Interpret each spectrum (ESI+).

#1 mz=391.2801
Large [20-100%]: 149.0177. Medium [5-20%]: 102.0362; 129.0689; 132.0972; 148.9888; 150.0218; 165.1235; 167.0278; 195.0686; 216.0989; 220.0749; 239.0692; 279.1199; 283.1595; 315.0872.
Ion formula probably C24H39O4+. Much of the strong signal is not assigned to this ion. It comes off at 68 s.

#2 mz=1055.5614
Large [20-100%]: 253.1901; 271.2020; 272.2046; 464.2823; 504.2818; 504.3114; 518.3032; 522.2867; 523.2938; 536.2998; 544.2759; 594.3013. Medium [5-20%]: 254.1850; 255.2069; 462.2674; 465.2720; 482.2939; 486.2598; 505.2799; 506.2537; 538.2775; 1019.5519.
Ion formula probably C52H90N2NaO14S2+. The selected precursor is its M+2 isotope peak. It comes off at 277 s.

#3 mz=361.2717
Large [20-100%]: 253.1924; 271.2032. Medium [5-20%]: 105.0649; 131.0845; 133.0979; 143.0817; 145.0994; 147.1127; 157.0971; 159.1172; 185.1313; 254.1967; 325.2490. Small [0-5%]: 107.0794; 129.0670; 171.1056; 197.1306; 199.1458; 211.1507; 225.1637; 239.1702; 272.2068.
Ion formula probably C23H37O3+. Much of the strong signal is not assigned to this ion. It comes off at 295 s.

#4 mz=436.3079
Large [20-100%]: 109.0977; 126.0201 [C2H8NO3S+]. Medium [5-20%]: 107.0819; 116.0703 [C5H10NO2+]; 143.0855 [C11H11+]; 157.1035 [C9H17S+]; 158.0896; 171.1114; 173.1335 [C10H21S+]; 175.1166; 199.1482; 201.1651 [C12H25S+]; 213.1644 [C13H25S+]; 215.1729; 253.1962; 255.2095; 280.1499; 281.2104; 295.2380; 363.2988; 364.3071; 381.3167.
Ion formula probably C22H46NO5S+. It comes off at 344 s.
Structure candidates for C22H45NO5S [M+H]+, most likely first: CCCCCCCCCCCCCCCCCC(O)CC(=O)NCCS(=O)(=O)O (in silico), p=0.12; something else, p=0.88

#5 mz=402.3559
Large [20-100%]: 283.2607 [C18H35O2+]; 284.2650. Medium [5-20%]: 109.0997 [C8H13+]; 117.0649; 145.0981; 157.0975; 171.1125; 173.1267; 175.1395; 187.1508; 199.1509; 201.1455 [C11H21O3+]; 213.1627 [C16H21+]; 227.1336; 227.1812; 253.1968; 283.2189; 367.2756; 383.2883; 383.3302; 400.3408; 402.3612.
Ion formula probably C23H48NO4+. It comes off at 353 s.

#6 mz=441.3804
Large [20-100%]: 158.0919 [C6H12N3O2+]; 175.1172 [C6H15N4O2+]; 424.3488 [C24H46N3O3+]; 441.3816 [precursor]. Medium [5-20%]: 112.0828; 113.0680; 115.0864 [C5H11N2O+]; 116.0650; 119.0817 [C4H11N2O2+]; 129.0867; 130.0673; 130.0950 [C5H12N3O+]; 147.1013 [C7H15O3+]; 159.0911 [C10H11N2+]; 176.1223; 294.3216; 382.2818; 382.3260 [C23H44NO3+]; 383.3347 [C21H43N4O2+]; 393.2301; 423.3743; 439.3396.
[M+H]+ of C24H48N4O3; probably CCCCCCCCCCCCCCCCCC(=O)NC(CCCN=C(N)N)C(=O)O or a near isomer. Likely class: Carboxylic acids and derivatives. It comes off at 359 s.
Structure candidates for C24H48N4O3 [M+H]+, most likely first: CCCCCCCCCCCCCCCCCC(=O)NC(CCCN=C(N)N)C(=O)O, p=0.26; something else, p=0.74

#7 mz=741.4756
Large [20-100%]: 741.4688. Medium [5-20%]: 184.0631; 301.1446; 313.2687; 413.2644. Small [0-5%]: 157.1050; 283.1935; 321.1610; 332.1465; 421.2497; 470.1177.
Ion formula probably C38H70NaO12+. Another ion of the same compound would help confirm this. It comes off at 399 s.

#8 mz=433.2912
Large [20-100%]: 433.2874 [precursor]. Medium [5-20%]: 293.1328 [C14H22NaO5+]; 344.9775. Small [0-5%]: 136.0726; 350.2447.
C24H42NaO5+; most likely C24H42O5 as [M+Na]+. No structure assigned. Another ion of the same compound would help confirm this. It comes off at 405 s.

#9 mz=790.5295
Large [20-100%]: 164.0093 [C4H7NO4P+]; 184.0739 [C12H10NO+]; 649.5160 [C43H69O4+]. Medium [5-20%]: 120.9633; 146.9817 [C4H4O4P+]; 158.9619; 174.9502; 185.0780; 200.9489; 203.1727; 310.9339; 341.3085; 463.2247; 627.5287 [C41H71O4+]; 650.5350; 651.4635; 651.5266; 747.4980 [C43H72O8P+]; 748.4637; 790.5313 [precursor]. Small [0-5%]: 186.0797; 244.9833 [C8H6O7P+].
Ion formula probably C45H77NO8P+. It comes off at 515 s.

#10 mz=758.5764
Large [20-100%]: 184.0723 [C5H15NO4P+]; 226.9479. Medium [5-20%]: 185.0704; 200.9543; 216.9230. Small [0-5%]: 146.9770; 217.9531; 336.9207; 352.8825; 420.8518; 515.7322.
A weak lead: SM 36:4;O3, C41H77N2O7P, [M+NH4]+. It comes off at 520 s.

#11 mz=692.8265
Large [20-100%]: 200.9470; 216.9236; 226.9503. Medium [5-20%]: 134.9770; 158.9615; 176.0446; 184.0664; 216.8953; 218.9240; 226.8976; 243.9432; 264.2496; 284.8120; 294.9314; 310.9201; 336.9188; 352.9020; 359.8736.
Reads as inorganic or metal-containing ion. It comes off at 539 s.

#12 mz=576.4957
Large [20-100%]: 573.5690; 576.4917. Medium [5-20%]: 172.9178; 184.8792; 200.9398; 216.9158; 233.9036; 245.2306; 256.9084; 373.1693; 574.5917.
Composition C34H67NNaO4+; not identified further. Another ion of the same compound would help confirm this. It comes off at 544 s.

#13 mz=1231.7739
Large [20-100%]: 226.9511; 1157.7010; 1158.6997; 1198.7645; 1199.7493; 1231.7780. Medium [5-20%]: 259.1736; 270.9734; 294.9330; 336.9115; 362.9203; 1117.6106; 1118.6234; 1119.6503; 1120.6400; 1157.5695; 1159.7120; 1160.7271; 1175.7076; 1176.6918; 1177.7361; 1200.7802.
Neutral losses: CH4O to 1199.7493, 3 H2O to 1177.7361, C4H8 to 1175.7076. No formula scored well. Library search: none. It comes off at 549 s.

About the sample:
Source given for the study: animalia
Instrument: maXis
Preparation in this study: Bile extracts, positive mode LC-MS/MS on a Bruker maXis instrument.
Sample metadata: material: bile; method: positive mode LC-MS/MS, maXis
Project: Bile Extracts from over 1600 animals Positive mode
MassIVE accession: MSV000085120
